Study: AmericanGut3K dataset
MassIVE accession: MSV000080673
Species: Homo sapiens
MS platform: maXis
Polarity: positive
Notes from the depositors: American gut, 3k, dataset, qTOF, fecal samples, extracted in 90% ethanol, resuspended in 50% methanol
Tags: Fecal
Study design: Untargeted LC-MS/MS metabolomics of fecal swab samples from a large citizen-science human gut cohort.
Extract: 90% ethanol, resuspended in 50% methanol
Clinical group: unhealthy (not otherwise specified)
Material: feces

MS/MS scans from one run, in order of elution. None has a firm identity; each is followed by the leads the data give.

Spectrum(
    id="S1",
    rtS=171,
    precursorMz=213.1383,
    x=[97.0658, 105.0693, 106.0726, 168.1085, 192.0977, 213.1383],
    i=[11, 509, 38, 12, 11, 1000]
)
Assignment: Best ion formula, uncertain: C14H17N2+. This ion alone may not settle the call.
Annotated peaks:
- m/z 105.0693 C8H9+
- m/z 213.1383 C14H17N2+ (precursor)

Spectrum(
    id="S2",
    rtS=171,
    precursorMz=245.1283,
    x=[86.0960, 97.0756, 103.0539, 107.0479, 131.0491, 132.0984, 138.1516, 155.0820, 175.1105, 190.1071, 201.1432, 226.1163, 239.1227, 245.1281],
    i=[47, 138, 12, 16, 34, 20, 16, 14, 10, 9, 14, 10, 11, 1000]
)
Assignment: Ion C14H17N2O2+, likely [M+H]+ of C14H16N2O2; structure open.
Annotated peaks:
- m/z 86.0960 C5H12N+
- m/z 97.0756 C5H9N2+
- m/z 103.0539 C8H7+
- m/z 107.0479 C7H7O+
- m/z 131.0491 C9H7O+
- m/z 155.0820 C7H11N2O2+
- m/z 175.1105 C12H15O+
- m/z 245.1281 C14H17N2O2+ (precursor)

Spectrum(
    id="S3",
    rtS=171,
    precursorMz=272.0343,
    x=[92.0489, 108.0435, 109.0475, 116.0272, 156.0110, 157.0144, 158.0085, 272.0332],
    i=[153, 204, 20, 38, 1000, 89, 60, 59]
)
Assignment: Ranked ion formulas (unconfirmed): C9H10N3O5S+ (score 0.13, explains 93%). Small ions: 92.0489 C6H6N+.

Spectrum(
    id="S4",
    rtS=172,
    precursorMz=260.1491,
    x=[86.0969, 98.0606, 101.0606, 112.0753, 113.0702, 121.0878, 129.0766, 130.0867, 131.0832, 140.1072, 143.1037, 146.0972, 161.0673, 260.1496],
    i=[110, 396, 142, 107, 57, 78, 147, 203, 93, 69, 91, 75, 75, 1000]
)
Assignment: Best ion formula, uncertain: C12H22NO5+.

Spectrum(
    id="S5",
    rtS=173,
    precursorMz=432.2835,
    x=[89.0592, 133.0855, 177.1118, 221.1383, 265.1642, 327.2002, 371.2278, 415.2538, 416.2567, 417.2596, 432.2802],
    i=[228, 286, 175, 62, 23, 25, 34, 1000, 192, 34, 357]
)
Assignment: Small ions: 133.0855 C6H13O3+, 89.0592 C4H9O2+. Often a marker: 133.0855 (polyethylene glycol unit), 89.0592 (polyethylene glycol unit); isomers are possible.

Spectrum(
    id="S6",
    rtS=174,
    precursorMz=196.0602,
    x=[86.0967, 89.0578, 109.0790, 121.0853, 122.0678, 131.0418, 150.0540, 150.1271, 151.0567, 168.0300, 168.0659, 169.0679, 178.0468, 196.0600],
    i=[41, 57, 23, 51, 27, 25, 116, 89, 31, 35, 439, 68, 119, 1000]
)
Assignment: Ion C9H10NO4+, likely [M+H]+ of C9H9NO4; structure open.
Annotated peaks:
- m/z 150.0540 C8H8NO2+
- m/z 168.0659 C8H10NO3+
- m/z 196.0600 C9H10NO4+ (precursor)
Structure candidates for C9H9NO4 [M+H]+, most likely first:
- 0.26 4-Hydroxyhippuric acid, O=C(O)CNC(=O)c1ccc(O)cc1
- 0.74 other

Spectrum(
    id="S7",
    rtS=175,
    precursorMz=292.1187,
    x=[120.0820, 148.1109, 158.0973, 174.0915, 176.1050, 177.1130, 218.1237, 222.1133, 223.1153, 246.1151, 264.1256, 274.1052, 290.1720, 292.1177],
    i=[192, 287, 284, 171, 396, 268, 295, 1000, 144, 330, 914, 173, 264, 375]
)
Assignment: Unassigned.

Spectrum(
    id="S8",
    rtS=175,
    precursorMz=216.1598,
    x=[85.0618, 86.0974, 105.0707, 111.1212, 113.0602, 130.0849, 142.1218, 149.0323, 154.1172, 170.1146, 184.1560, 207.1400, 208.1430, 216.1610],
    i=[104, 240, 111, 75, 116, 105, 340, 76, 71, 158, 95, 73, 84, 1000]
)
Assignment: Unknown.

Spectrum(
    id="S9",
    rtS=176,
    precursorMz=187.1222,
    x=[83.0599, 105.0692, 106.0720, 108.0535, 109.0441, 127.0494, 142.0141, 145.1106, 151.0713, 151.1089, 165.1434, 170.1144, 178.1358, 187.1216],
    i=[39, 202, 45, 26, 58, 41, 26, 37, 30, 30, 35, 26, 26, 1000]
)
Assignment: Neutral losses: C2H2O to 145.1106. Small ions: 105.0692 C8H9+, 83.0599 C4H7N2+.

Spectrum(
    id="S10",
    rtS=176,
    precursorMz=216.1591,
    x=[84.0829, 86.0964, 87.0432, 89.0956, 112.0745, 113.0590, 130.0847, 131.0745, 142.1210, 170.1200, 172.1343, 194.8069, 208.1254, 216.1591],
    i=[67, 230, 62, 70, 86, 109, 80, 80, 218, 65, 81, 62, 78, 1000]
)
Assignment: Ion C11H22NO3+, likely [M+H]+ of C11H21NO3; structure open.

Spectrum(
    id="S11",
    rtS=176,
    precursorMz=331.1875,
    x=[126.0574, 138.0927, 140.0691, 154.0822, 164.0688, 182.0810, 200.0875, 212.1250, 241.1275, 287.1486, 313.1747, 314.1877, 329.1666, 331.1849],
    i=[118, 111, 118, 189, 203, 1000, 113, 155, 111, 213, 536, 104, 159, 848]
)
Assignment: Best ion formula, uncertain: C15H27N2O6+. A better scan would help confirm this.
Annotated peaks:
- m/z 182.0810 C9H12NO3+
- m/z 287.1486 C14H23O6+
- m/z 313.1747 C15H25N2O5+
- m/z 331.1849 C15H27N2O6+ (precursor)
Structure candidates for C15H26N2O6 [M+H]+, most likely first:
- 0.11 CC(C)CC(NC(=O)C1OC1C(=O)O)C(=O)NCCCCCO
- 0.03 CCC(C)C(NC(=O)C1OC1C(=O)O)C(=O)NCCCCCO
- 0.03 CC(C)CC(NC(=O)C1OC1C(=O)O)C(=O)NCCC(C)CO
- 0.83 other

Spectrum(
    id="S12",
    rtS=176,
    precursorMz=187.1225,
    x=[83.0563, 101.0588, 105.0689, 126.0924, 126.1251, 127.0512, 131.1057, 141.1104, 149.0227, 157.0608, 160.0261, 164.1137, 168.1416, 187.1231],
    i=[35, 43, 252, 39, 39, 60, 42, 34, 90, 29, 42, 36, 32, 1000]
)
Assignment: Small ions: 105.0689 C8H9+.

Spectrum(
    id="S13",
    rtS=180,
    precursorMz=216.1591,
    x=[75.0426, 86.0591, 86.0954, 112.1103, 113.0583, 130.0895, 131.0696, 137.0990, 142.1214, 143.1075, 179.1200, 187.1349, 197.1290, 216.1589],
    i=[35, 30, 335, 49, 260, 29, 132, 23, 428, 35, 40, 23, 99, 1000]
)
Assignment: Ion C11H22NO3+, likely [M+H]+ of C11H21NO3; structure open.
Annotated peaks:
- m/z 86.0591 C4H8NO+
- m/z 86.0954 C5H12N+
- m/z 131.0696 C6H11O3+
- m/z 142.1214 C8H16NO+
- m/z 216.1589 C11H22NO3+ (precursor)

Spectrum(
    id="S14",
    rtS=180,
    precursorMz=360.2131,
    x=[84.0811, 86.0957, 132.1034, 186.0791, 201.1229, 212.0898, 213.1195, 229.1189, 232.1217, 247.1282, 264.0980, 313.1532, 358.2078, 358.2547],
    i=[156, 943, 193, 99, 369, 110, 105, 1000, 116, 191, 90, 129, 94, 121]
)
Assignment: Best ion formula, uncertain: C16H30N3O6+.

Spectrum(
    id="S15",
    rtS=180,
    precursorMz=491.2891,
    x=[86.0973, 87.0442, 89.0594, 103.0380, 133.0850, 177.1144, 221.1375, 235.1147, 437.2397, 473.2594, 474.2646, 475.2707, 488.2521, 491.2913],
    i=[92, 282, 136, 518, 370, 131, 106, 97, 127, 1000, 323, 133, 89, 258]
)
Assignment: Small ions: 103.0380 C4H7O3+, 89.0594 C4H9O2+, 87.0442 C4H7O2+.

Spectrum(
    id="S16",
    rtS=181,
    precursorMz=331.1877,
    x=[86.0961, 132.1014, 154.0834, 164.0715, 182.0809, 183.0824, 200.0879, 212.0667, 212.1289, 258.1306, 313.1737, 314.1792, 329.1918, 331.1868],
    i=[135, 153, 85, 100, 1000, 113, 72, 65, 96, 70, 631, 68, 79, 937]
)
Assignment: Best ion formula, uncertain: C15H27N2O6+. A better scan would help confirm this.
Annotated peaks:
- m/z 86.0961 C5H12N+
- m/z 132.1014 C6H14NO2+
- m/z 182.0809 C9H12NO3+
- m/z 313.1737 C15H25N2O5+
- m/z 331.1868 C15H27N2O6+ (precursor)
Structure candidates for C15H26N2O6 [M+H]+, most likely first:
- 0.09 CC(C)CC(NC(=O)C1OC1C(=O)O)C(=O)NCCCCCO
- 0.03 CCC(C)C(NC(=O)C1OC1C(=O)O)C(=O)NCCCCCO
- 0.88 other

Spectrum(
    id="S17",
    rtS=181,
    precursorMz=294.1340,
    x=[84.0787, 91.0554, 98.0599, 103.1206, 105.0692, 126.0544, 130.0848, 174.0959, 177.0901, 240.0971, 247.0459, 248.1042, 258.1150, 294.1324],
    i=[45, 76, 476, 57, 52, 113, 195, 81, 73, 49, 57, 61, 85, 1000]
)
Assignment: Best ion formula, uncertain: C15H20NO5+. A better scan would help confirm this.
Annotated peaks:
- m/z 98.0599 C5H8NO+
- m/z 105.0692 C8H9+
- m/z 126.0544 C6H8NO2+
- m/z 177.0901 C11H13O2+
- m/z 248.1042 C14H16O4+•
- m/z 294.1324 C15H20NO5+ (precursor)

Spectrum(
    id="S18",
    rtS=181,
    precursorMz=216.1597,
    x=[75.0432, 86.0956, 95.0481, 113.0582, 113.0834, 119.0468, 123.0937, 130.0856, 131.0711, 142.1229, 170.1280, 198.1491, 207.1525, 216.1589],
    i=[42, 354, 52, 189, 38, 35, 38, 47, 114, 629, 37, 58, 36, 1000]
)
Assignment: Ion C11H22NO3+, likely [M+H]+ of C11H21NO3; structure open.
Annotated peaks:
- m/z 75.0432 C3H7O2+
- m/z 86.0956 C5H12N+
- m/z 95.0481 C6H7O+
- m/z 130.0856 C6H12NO2+
- m/z 142.1229 C8H16NO+
- m/z 198.1491 C11H20NO2+
- m/z 216.1589 C11H22NO3+ (precursor)

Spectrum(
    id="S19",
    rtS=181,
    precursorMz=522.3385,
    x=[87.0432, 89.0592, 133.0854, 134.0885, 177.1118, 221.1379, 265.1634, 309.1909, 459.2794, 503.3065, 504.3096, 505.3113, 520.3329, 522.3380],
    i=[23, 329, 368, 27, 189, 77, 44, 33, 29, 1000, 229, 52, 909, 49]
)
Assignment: Tentatively undecaethylene glycol, OCCOCCOCCOCCOCCOCCOCCOCCOCCOCCOCCO or a related isomer (C22H46O12, [M+NH4]+). What was isolated is the M+2 isotope of that ion.

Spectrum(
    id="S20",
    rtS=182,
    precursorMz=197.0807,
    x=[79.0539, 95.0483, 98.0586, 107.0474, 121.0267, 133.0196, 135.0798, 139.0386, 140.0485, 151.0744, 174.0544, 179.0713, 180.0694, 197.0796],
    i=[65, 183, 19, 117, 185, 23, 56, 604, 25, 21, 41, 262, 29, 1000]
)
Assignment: Best ion formula, uncertain: C10H13O4+. This spectrum alone may not be enough to confirm it.
Annotated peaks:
- m/z 79.0539 C6H7+
- m/z 95.0483 C6H7O+
- m/z 135.0798 C9H11O+
- m/z 139.0386 C7H7O3+
- m/z 197.0796 C10H13O4+ (precursor)
Structure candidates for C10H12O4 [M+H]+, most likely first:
- 0.12 4-(3-hydroxypropoxy)benzoic acid, O=C(O)c1ccc(OCCCO)cc1
- 0.88 other

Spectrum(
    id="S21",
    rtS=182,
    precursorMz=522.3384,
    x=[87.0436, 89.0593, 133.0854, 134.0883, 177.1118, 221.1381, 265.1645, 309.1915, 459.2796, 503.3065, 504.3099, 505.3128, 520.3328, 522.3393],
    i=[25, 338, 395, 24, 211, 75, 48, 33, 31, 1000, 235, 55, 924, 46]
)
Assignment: Small ions: 133.0854 C6H13O3+, 89.0593 C4H9O2+. Often a marker: 133.0854 (polyethylene glycol unit), 89.0593 (polyethylene glycol unit); isomers are possible.

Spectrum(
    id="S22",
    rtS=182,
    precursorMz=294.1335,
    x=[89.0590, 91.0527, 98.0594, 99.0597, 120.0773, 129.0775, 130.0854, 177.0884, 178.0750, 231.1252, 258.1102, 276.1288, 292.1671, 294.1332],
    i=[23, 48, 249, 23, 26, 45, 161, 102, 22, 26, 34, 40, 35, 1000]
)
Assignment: Best ion formula, uncertain: C15H20NO5+.
Annotated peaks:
- m/z 89.0590 C4H9O2+
- m/z 98.0594 C5H8NO+
- m/z 130.0854 C6H12NO2+
- m/z 231.1252 C14H17NO2+•
- m/z 294.1332 C15H20NO5+ (precursor)

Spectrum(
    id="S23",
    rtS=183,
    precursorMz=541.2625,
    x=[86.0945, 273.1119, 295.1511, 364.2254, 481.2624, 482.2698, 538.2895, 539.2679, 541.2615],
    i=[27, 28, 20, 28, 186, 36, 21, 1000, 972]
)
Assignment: Best ion formula, uncertain: C22H46KO12+. A better scan would help confirm this.

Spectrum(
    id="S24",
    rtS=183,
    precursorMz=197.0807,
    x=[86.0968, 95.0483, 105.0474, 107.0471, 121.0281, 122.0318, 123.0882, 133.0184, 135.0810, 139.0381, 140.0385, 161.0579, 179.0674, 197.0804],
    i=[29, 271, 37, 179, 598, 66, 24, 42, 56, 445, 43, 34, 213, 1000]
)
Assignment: Best ion formula, uncertain: C10H13O4+. This spectrum alone may not be enough to confirm it.
Annotated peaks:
- m/z 95.0483 C6H7O+
- m/z 121.0281 C7H5O2+
- m/z 135.0810 C9H11O+
- m/z 139.0381 C7H7O3+
- m/z 197.0804 C10H13O4+ (precursor)
Structure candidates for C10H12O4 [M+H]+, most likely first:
- 0.12 4-(3-hydroxypropoxy)benzoic acid, O=C(O)c1ccc(OCCCO)cc1
- 0.88 other

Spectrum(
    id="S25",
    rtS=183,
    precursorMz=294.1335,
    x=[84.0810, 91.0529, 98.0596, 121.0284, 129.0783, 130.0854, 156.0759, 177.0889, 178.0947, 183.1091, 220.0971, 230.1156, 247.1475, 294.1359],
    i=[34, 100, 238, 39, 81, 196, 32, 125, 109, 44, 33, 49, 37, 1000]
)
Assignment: Neutral losses: C8H13NO5 to 91.0529. Small ions: 156.0759 C6H10N3O2+, 98.0596 C5H8NO+, 84.0810 C5H10N+.

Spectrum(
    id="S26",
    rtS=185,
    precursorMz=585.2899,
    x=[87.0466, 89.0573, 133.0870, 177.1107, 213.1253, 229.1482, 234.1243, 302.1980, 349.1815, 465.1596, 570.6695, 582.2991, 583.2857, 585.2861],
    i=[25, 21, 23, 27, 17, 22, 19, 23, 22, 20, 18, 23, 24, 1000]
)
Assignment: Best ion formula, uncertain: C24H50KO13+. A better scan would help confirm this.

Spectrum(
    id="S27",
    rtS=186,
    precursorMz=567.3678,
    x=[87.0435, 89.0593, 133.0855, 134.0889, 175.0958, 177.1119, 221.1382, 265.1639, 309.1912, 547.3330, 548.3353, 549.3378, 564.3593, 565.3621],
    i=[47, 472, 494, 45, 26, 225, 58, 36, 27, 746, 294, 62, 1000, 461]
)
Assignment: Small ions: 133.0855 C6H13O3+, 89.0593 C4H9O2+. Often a marker: 133.0855 (polyethylene glycol unit), 89.0593 (polyethylene glycol unit); isomers are possible.

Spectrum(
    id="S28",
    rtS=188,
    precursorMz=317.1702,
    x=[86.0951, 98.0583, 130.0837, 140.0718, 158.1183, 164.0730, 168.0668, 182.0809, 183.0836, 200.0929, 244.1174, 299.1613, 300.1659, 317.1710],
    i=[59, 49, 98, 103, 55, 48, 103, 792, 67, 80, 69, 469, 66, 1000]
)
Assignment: Ion C14H25N2O6+, likely [M+H]+ of C14H24N2O6; structure open. A better scan would help confirm this.
Annotated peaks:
- m/z 168.0668 C11H8N2+•
- m/z 182.0809 C9H12NO3+
- m/z 200.0929 C12H12N2O+•
- m/z 244.1174 C11H18NO5+
- m/z 317.1710 C14H25N2O6+ (precursor)

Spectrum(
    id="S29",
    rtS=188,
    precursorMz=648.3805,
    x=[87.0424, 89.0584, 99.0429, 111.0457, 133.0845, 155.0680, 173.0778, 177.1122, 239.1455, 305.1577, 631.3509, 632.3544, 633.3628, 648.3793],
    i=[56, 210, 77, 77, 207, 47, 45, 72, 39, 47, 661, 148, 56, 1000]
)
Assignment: Best ion formula, uncertain: C28H58NO15+. This ion alone may not settle the call.
Annotated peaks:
- m/z 89.0584 C4H9O2+
- m/z 99.0429 C5H7O2+
- m/z 133.0845 C6H13O3+
- m/z 177.1122 C8H17O4+
- m/z 305.1577 C14H25O7+
- m/z 631.3509 C28H55O15+
- m/z 648.3793 C28H58NO15+ (precursor)
